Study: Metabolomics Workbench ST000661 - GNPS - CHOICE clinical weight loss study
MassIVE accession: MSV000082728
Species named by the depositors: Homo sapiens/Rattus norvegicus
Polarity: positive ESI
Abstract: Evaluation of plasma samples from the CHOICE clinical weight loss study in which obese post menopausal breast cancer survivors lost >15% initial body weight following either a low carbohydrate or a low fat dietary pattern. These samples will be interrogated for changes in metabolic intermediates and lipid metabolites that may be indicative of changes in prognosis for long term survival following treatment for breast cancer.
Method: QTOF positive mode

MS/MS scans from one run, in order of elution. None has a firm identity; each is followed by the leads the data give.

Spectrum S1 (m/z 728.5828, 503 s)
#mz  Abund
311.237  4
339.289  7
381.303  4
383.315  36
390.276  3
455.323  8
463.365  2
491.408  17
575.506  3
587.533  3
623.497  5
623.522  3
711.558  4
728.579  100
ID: C45H78NO6+; most likely C45H74O6 as [M+NH4]+. No structure assigned. Likely class: Glycerolipids. This scan alone may not settle the call. (p = 0.91).
Assigned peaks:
m/z 311.237 C22H31O+
m/z 339.289 C21H39O3+
m/z 381.303 C26H39NO+•
m/z 383.315 C23H43O4+
m/z 575.506 C37H67O4+ (loss of C8H11NO2)
m/z 711.558 C45H75O6+ (loss of NH3)
m/z 728.579 C45H78NO6+ (precursor)

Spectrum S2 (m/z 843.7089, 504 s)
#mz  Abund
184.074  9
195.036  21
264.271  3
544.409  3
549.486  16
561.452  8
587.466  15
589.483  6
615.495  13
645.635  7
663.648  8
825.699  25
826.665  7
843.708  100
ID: Neutral losses: H2O to 825.699, C6H12O6 to 663.648. Formula: undetermined. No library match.

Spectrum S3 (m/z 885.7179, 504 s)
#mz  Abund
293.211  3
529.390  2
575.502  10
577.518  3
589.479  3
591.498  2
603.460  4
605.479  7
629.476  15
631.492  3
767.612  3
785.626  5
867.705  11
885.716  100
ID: Tentative composition C55H97O8+.
Assigned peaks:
m/z 293.211 C18H29O3+
m/z 529.390 C33H53O5+
m/z 575.502 C37H67O4+
m/z 577.518 C37H69O4+
m/z 591.498 C37H67O5+
m/z 603.460 C37H63O6+
m/z 605.479 C37H65O6+
m/z 629.476 C39H65O6+
m/z 631.492 C39H67O6+
m/z 867.705 C55H95O7+ (loss of H2O)
m/z 885.716 C55H97O8+ (precursor)

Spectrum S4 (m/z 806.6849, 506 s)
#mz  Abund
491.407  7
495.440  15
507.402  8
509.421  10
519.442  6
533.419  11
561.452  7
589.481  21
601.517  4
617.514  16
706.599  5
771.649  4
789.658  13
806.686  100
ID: Tentative composition C49H92NO7+. This scan alone may not settle the call. (p = 0.79).
Assigned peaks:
m/z 495.440 C31H59O4+
m/z 509.421 C31H57O5+
m/z 519.442 C33H59O4+
m/z 533.419 C33H57O5+
m/z 561.452 C35H61O5+
m/z 589.481 C37H65O5+
m/z 617.514 C39H69O5+ (loss of C10H23NO2)
m/z 706.599 C43H80NO6+ (loss of C6H12O)
m/z 771.649 C49H87O6+ (loss of H2O + NH3)
m/z 789.658 C49H89O7+ (loss of NH3)
m/z 806.686 C49H92NO7+ (precursor)

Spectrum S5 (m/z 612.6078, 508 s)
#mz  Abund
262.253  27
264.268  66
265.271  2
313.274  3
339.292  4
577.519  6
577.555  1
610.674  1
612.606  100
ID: Formula candidates: C42H78NO+ (score 0.74, explains 53%). If C42H78NO+: fragments: 264.268 C18H34N+, 262.253 C18H32N+. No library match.

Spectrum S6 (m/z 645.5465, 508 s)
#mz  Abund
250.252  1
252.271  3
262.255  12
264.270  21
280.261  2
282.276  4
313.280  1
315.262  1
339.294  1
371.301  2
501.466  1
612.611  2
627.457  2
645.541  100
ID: Tentative composition C39H74NaO5+. This ion alone may not settle the call.

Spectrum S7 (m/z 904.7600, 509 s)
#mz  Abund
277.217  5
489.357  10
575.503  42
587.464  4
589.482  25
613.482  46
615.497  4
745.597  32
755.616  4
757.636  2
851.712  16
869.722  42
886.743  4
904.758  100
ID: Ion formula C55H102NO8+; adduct and structure open. Likely class: Glycerolipids. (p = 0.98).
Assigned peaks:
m/z 277.217 C18H29O2+
m/z 489.357 C30H49O5+
m/z 575.503 C37H67O4+
m/z 589.482 C37H65O5+
m/z 615.497 C39H67O5+
m/z 745.597 C46H81O7+ (loss of C9H21NO)
m/z 757.636 C48H85O6+ (loss of C7H17NO2)
m/z 851.712 C55H95O6+ (loss of 2 H2O + NH3)
m/z 869.722 C55H97O7+ (loss of H2O + NH3)
m/z 904.758 C55H102NO8+ (precursor)

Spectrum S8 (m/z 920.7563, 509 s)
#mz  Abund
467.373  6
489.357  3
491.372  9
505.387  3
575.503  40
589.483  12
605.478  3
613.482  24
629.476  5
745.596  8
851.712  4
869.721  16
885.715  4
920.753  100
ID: Tentative composition C55H102NO9+.
Assigned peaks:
m/z 467.373 C28H51O5+
m/z 489.357 C30H49O5+
m/z 491.372 C30H51O5+
m/z 505.387 C38H49+
m/z 575.503 C37H67O4+
m/z 589.483 C37H65O5+
m/z 605.478 C37H65O6+
m/z 745.596 C46H81O7+ (loss of C9H21NO2)
m/z 885.715 C55H97O8+ (loss of H2O + NH3)
m/z 920.753 C55H102NO9+ (precursor)
